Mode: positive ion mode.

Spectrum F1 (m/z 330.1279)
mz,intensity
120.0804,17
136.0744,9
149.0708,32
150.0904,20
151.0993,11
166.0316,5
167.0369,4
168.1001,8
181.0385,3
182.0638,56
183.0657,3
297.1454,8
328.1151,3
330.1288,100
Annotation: Tentatively Ufiprazole, COc1ccc2nc(SCc3ncc(C)c(OC)c3C)[nH]c2c1 (C17H19N3O2S, [M+H]+). This scan alone may not settle the call. (p = 0.54). Elutes at 229 s.
Ranked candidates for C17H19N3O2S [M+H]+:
  Ufiprazole, COc1ccc2nc(SCc3ncc(C)c(OC)c3C)[nH]c2c1 (54%)
  COc1ccc2nc(SCc3ncc(OC)c(C)c3C)[nH]c2c1 (3%)
  other (43%)
Annotated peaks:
  120.0804 = C8H10N+
  149.0708 = C8H9N2O+ (C9H11NOS lost)
  151.0993 = C9H13NO+•
  166.0316 = C8H8NOS+ (C9H12N2O lost)
  182.0638 = C9H12NOS+ (C8H8N2O lost)
  330.1288 = C17H20N3O2S+ precursor

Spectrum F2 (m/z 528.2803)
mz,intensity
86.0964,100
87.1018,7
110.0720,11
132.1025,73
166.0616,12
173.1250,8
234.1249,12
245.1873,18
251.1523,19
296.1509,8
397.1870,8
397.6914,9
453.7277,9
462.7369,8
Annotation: Fragments with one fitting formula: 132.1025 C6H14NO2+, 110.0720 C5H8N3+, 86.0964 C5H12N+. Possible markers: 86.0964 (leucine or isoleucine immonium). Elutes at 232 s.

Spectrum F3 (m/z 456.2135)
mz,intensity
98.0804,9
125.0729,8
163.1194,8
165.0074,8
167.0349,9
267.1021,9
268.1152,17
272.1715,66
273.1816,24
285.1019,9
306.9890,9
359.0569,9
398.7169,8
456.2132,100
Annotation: No annotation. Elutes at 231 s.

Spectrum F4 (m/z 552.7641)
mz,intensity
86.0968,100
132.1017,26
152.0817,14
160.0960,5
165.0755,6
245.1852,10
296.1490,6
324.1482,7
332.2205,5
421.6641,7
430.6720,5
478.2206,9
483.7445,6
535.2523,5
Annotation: Fragments with one fitting formula: 152.0817 C7H10N3O+, 132.1017 C6H14NO2+, 86.0968 C5H12N+. Possible markers: 86.0968 (leucine or isoleucine immonium). Elutes at 223 s.

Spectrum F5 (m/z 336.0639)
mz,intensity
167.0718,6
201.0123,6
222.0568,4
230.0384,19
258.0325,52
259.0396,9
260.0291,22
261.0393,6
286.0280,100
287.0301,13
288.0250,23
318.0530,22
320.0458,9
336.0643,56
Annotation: The ion is C16H15ClNO5+. Elutes at 220 s.

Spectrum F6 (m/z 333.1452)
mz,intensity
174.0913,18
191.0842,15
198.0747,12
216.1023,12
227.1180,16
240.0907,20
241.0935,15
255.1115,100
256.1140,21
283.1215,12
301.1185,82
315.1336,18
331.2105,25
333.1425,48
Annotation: Ion C17H21N2O5+, likely [M+H]+ of C17H20N2O5; structure open. (p = 0.89). Elutes at 235 s.
Annotated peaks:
  174.0913 = C11H12NO+ (C6H9NO4 lost)
  216.1023 = C13H14NO2+ (C4H7NO3 lost)
  227.1180 = C14H15N2O+ (C3H6O4 lost)
  255.1115 = C12H17NO5+•
  301.1185 = C16H17N2O4+ (CH4O lost)
  315.1336 = C17H19N2O4+ (H2O lost)
  333.1425 = C17H21N2O5+ precursor

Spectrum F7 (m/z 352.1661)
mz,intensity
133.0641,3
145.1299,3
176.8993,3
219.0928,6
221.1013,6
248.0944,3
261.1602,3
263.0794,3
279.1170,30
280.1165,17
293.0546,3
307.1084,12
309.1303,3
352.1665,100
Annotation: Ion C20H22N3O3+, likely [M+H]+ of C20H21N3O3; structure open. Elutes at 234 s.

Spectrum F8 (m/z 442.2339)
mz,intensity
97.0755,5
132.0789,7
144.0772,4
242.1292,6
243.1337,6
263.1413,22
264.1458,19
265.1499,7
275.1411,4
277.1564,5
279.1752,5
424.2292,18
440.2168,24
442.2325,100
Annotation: Ion formula probably C24H32N3O5+. Elutes at 219 s.

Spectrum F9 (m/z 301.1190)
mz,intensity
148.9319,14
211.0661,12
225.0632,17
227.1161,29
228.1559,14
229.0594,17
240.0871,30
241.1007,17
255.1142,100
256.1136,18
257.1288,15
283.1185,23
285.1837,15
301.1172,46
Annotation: Ion formula probably C16H17N2O4+. Elutes at 236 s.

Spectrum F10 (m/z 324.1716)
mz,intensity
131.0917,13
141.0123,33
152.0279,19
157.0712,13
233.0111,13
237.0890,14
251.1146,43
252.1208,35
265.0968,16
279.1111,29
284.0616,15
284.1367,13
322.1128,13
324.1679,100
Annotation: No annotation. Elutes at 233 s.

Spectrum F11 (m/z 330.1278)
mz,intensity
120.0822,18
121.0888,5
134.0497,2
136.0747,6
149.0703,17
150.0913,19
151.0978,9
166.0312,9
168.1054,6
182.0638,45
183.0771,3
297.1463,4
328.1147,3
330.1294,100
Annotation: Tentatively Ufiprazole, COc1ccc2nc(SCc3ncc(C)c(OC)c3C)[nH]c2c1 (C17H19N3O2S, [M+H]+). This scan alone may not settle the call. (p = 0.54). Elutes at 230 s.
Ranked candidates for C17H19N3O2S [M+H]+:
  Ufiprazole, COc1ccc2nc(SCc3ncc(C)c(OC)c3C)[nH]c2c1 (54%)
  COc1ccc2nc(SCc3ncc(OC)c(C)c3C)[nH]c2c1 (3%)
  other (43%)
Annotated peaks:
  121.0888 = C8H11N+•
  149.0703 = C8H9N2O+ (C9H11NOS lost)
  150.0913 = C9H12NO+ (C8H8N2OS lost)
  182.0638 = C9H12NOS+ (C8H8N2O lost)
  330.1294 = C17H20N3O2S+ precursor

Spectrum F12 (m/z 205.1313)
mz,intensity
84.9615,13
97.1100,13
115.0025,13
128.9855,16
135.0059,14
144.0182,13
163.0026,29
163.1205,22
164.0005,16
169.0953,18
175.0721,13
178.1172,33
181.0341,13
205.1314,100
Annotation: The ion is C10H18N2NaO+. This scan alone may not settle the call. Much of the strong signal is not assigned to this ion. Elutes at 230 s.

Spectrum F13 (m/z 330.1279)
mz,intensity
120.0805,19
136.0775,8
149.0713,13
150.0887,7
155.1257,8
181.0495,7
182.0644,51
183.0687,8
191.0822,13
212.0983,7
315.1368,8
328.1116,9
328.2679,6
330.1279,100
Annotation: Tentatively Ufiprazole, COc1ccc2nc(SCc3ncc(C)c(OC)c3C)[nH]c2c1 (C17H19N3O2S, [M+H]+). Likely class: Benzimidazoles. (p = 0.56). Elutes at 231 s.
Ranked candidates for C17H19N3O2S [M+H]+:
  Ufiprazole, COc1ccc2nc(SCc3ncc(C)c(OC)c3C)[nH]c2c1 (56%)
  other (44%)
Annotated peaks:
  120.0805 = C8H10N+
  149.0713 = C8H9N2O+ (C9H11NOS lost)
  182.0644 = C9H12NOS+ (C8H8N2O lost)
  191.0822 = C10H11N2O2+ (C7H9NS lost)
  212.0983 = C10H16N2OS+•
  330.1279 = C17H20N3O2S+ precursor

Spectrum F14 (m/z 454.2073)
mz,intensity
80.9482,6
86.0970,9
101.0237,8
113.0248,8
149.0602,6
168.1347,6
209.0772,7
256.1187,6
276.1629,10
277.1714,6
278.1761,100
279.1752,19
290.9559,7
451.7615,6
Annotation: Ion formula probably C22H32NO9+. (p = 0.55). Elutes at 239 s.
Annotated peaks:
  86.0970 = C5H12N+
  101.0237 = C4H5O3+
  149.0602 = C9H9O2+
  256.1187 = C12H18NO5+ (C10H14O4 lost)
  278.1761 = C16H24NO3+ (C6H8O6 lost)
  279.1752 = C20H23O+ (C2H9NO8 lost)

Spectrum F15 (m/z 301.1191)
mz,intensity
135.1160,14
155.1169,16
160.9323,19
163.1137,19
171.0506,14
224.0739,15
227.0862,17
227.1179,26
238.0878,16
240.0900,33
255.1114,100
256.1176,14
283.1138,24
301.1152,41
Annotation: The ion is C16H17N2O4+. This scan alone may not settle the call. Elutes at 237 s.

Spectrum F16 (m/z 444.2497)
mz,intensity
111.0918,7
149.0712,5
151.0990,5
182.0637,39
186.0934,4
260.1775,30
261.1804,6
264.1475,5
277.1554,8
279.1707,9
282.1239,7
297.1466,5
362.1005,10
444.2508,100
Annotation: The ion is C24H34N3O5+. This scan alone may not settle the call. (p = 0.92). Elutes at 239 s.
Annotated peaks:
  111.0918 = C6H11N2+
  149.0712 = C8H9N2O+
  151.0990 = C9H13NO+•
  260.1775 = C17H24O2+•
  264.1475 = C14H20N2O3+•
  277.1554 = C15H21N2O3+ (C9H13NO2 lost)
  279.1707 = C15H23N2O3+ (C9H11NO2 lost)
  282.1239 = C16H16N3O2+ (C8H18O3 lost)
  297.1466 = C17H19N3O2+•
  444.2508 = C24H34N3O5+ precursor

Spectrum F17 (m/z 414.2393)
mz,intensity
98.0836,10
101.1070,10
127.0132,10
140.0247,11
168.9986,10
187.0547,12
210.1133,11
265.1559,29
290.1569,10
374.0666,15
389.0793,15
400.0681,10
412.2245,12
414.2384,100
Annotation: The ion is C23H32N3O4+. This scan alone may not settle the call. Elutes at 237 s.

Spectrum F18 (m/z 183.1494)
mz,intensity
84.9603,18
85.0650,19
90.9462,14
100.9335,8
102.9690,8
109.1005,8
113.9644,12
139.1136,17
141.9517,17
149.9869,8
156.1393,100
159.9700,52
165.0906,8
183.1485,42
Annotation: Ion C10H19N2O+, likely [M+H]+ of C10H18N2O; structure open. Elutes at 225 s.

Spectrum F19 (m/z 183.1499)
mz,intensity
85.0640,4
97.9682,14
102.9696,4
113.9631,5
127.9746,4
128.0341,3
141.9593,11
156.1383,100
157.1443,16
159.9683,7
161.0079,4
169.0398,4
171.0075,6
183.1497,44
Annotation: Ion C10H19N2O+, likely [M+H]+ of C10H18N2O; structure open. This scan alone may not settle the call. (p = 0.92). Elutes at 227 s.
Annotated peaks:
  156.1383 = C9H18NO+ (HCN lost)
  183.1497 = C10H19N2O+ precursor

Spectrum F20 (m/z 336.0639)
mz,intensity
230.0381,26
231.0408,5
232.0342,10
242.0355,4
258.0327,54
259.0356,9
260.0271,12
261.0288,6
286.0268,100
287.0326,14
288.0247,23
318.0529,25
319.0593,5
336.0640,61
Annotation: Tentatively COC(=O)c1c(C)nc(CO)c(C(=O)O)c1-c1ccccc1Cl or a related isomer (C16H14ClNO5, [M+H]+). Likely class: Benzene and substituted derivatives. (p = 0.52). Elutes at 226 s.
Ranked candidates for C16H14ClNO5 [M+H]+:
  COC(=O)c1c(C)nc(CO)c(C(=O)O)c1-c1ccccc1Cl (47%)
  COC(=O)c1c(CO)nc(C)c(C(=O)O)c1-c1ccccc1Cl (in silico) (6%)
  other (47%)
Annotated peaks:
  258.0327 = C14H9ClNO2+ (C2H6O3 lost)
  286.0268 = C15H9ClNO3+ (CH6O2 lost)
  318.0529 = C16H13ClNO4+ (H2O lost)
  336.0640 = C16H15ClNO5+ precursor

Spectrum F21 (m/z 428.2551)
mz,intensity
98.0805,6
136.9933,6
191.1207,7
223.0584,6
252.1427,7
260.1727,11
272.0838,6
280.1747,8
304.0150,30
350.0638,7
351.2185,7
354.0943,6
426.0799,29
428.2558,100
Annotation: Ion formula probably C24H34N3O4+. Elutes at 230 s.

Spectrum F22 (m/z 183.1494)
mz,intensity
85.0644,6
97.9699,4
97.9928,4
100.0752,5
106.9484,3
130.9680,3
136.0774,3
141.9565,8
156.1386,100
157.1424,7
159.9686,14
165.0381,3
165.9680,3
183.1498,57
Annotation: Ion C10H19N2O+, likely [M+H]+ of C10H18N2O; structure open. This scan alone may not settle the call. (p = 0.86). Elutes at 228 s.
Annotated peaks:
  85.0644 = C5H9O+ (C5H10N2 lost)
  100.0752 = C5H10NO+ (C5H9N lost)
  156.1386 = C9H18NO+ (HCN lost)
  183.1498 = C10H19N2O+ precursor

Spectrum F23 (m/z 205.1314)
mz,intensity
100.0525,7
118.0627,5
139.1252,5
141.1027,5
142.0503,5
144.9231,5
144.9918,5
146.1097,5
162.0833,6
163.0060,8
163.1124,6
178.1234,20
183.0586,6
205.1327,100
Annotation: The ion is C10H18N2NaO+. This scan alone may not settle the call. Elutes at 228 s.

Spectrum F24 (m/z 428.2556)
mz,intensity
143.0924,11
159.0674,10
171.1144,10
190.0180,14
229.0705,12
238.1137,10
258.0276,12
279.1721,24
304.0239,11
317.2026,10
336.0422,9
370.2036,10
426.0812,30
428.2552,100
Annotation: Ion formula probably C24H34N3O4+. This scan alone may not settle the call. Elutes at 232 s.

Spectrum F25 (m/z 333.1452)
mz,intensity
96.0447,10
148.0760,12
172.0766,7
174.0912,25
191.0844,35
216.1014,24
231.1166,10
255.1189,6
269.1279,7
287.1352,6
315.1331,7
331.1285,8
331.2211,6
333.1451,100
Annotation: Ion C17H21N2O5+, likely [M+H]+ of C17H20N2O5; structure open. Elutes at 233 s.

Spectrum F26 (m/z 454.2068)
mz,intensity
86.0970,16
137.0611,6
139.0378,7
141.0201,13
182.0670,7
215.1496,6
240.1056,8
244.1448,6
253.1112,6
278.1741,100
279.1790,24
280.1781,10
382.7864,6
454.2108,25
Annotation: The ion is C22H32NO9+. This scan alone may not settle the call. Elutes at 240 s.

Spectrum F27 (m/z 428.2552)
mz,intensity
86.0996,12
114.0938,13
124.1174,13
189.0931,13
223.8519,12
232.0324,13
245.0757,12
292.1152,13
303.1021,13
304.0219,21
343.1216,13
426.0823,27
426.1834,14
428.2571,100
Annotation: Ion formula probably C24H34N3O4+. This scan alone may not settle the call. Much of the strong signal is not assigned to this ion. Elutes at 231 s.

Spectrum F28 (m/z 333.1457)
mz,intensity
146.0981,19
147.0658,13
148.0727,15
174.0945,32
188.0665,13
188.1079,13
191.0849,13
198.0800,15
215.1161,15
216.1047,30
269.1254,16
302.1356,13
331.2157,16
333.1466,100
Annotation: Ion formula probably C17H21N2O5+. This scan alone may not settle the call. Elutes at 232 s.

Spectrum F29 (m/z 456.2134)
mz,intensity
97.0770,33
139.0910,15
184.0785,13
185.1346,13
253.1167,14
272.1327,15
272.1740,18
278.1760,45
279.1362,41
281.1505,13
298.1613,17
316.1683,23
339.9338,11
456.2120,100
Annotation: No confident match or formula. Elutes at 237 s.

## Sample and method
Sample origin: Homo sapiens
MS platform: maXis 4G
Study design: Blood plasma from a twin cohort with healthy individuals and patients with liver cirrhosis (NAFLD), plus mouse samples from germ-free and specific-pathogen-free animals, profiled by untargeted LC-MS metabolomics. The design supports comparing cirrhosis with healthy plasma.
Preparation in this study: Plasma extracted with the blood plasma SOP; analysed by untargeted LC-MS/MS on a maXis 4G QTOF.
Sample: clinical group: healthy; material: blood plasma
Title: Nobel twin study blood plasma
Tags: blood, serum, twins, NAFLD, Cirrhosis
Accession: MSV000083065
